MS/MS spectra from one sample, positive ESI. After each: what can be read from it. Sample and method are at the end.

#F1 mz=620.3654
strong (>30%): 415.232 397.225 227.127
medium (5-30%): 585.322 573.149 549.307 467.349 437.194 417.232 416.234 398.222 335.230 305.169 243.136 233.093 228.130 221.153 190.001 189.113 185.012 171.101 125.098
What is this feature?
Best ion formula, uncertain: C30H54NO12+. This scan alone may not settle the call. Eluted at 6.2 min.

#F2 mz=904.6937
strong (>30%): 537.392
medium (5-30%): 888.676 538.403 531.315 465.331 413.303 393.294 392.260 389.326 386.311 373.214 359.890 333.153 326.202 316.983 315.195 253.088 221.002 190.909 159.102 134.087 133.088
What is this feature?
Fragments with one fitting formula: 159.102 C8H15O3+. Formula: undetermined. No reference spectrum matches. Eluted at 9.9 min.

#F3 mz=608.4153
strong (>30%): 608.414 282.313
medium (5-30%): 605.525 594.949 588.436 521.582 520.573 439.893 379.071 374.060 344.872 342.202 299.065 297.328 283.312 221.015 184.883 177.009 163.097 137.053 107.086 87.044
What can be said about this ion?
Fragments with one fitting formula: 107.086 C8H11+, 87.044 C4H7O2+. Formula: undetermined. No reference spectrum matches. Eluted at 12.1 min.

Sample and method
Sample origin: Mus musculus
Instrument: maXis
Genotype: specific pathogen free
Sex: female
Extract: ethanol-water (9:1)
Health: healthy
Method: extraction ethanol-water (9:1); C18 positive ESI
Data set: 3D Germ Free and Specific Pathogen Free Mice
